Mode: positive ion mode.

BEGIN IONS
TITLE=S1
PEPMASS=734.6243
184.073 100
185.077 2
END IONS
[M+H]+ of SM 36:0;O2, C41H85N2O6P. The selected precursor is its M+1 isotope peak. The spectrum may be mixed. Elutes at 451 s. Energy setting: 23.

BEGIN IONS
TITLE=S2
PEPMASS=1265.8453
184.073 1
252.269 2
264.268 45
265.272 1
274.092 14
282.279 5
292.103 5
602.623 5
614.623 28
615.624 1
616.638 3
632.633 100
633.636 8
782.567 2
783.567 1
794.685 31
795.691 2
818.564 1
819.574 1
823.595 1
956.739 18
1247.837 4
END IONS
Ion formula C65H121N2O21+; adduct and structure open. Much of the strong signal is not assigned to this ion. Elutes at 450 s. Energy setting: 23.

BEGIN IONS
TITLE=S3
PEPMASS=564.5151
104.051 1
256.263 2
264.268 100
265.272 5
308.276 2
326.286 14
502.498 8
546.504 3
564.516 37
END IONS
Candidate ion formulas, none certain: C39H66NO+ (65% of fragment height). Top candidate: [M+H]+ of C39H65NO. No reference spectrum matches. Elutes at 445 s. Energy setting: 23.

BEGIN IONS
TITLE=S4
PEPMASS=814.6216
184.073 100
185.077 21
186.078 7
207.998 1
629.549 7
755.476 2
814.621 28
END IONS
[M+H]+ of PC 38:3, C46H86NO8P. The selected precursor is its M+2 isotope peak. Elutes at 477 s. Energy setting: 23.

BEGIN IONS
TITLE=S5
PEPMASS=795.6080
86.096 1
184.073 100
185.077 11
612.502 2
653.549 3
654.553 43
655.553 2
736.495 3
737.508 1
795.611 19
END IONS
Probably PC O-38:5, C46H84NO7P, as [M+H]+. The selected precursor is its M+1 isotope peak. Elutes at 462 s. Energy setting: 23.

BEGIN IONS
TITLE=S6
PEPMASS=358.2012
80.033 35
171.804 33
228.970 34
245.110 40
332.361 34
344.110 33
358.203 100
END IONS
Ion formula C21H28NO4+; adduct and structure open. A better scan would help confirm this. Elutes at 424 s. Energy setting: 23.

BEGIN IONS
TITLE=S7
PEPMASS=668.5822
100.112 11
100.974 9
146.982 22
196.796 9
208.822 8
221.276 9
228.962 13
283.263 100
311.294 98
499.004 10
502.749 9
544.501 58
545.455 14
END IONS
Candidate ion formulas, none certain: C40H78NO6+ (38% of fragment height). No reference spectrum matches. Elutes at 418 s. Energy setting: 23.

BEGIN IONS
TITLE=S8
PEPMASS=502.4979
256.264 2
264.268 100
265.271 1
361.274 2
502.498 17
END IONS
Probably Cer 34:1;O2, C34H67NO3, as [M+H-2H2O]+. Elutes at 445 s. Energy setting: 23.
Peak assignments: 502.498: C34H64NO+ precursor; 264.268: C18H34N+

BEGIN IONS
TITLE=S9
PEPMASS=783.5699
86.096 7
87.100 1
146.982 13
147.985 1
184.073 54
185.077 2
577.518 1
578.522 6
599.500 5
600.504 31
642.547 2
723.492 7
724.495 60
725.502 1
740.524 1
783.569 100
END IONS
Tentative composition C42H82NNaO8P+. Likely class: Glycerophospholipids. The selected precursor is its M+1 isotope peak. Elutes at 452 s. Energy setting: 23.

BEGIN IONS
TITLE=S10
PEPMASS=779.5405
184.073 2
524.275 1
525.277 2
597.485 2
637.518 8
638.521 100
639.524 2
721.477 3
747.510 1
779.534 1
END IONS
Ion formula C44H77NO8P+; adduct and structure open. The selected precursor is its M+1 isotope peak. Elutes at 439 s. Energy setting: 23.

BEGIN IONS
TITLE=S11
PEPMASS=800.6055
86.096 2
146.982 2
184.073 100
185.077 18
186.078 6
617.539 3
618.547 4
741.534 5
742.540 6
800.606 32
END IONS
Tentative composition C45H85NO8P+. Elutes at 465 s. Energy setting: 23.

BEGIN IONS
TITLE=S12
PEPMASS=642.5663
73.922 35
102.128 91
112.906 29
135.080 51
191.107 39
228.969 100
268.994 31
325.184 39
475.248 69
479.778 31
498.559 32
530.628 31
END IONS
Tentative composition C38H76NO6+. A better scan would help confirm this. Elutes at 480 s. Energy setting: 23.

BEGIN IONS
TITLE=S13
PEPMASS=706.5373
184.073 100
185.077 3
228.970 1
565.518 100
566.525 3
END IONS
Tentative composition C38H77NO8P+. A better scan would help confirm this. Elutes at 455 s. Energy setting: 23.
Peak assignments: 565.518: C36H69O4+; 184.073: C5H15NO4P+

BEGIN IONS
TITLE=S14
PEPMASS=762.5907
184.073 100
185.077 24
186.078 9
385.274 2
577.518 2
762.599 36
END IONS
Probably PC 34:1, C42H82NO8P, as [M+H]+. The selected precursor is its M+2 isotope peak. Elutes at 450 s. Energy setting: 23.

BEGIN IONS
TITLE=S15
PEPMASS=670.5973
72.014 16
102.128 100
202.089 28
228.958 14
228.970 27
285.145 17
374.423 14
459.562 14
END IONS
Tentative composition C40H80NO6+. A better scan would help confirm this. Elutes at 477 s. Energy setting: 23.

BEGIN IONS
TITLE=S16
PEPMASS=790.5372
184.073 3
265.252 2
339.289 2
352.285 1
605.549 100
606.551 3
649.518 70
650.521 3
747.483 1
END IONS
Tentative composition C45H77NO8P+. The spectrum may be mixed. Elutes at 432 s. Energy setting: 23.
Peak assignments: 649.518: C43H69O4+; 605.549: C39H73O4+

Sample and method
Source: Homo sapiens
MS platform: Thermo Orbitrap Exploris 240
Strain: HFF-hTERT fibroblasts
Material: cultured fibroblast cells
Time: 24 hours post infection
Treatment: HCMV infection (TB40/E-GFP)
Sample: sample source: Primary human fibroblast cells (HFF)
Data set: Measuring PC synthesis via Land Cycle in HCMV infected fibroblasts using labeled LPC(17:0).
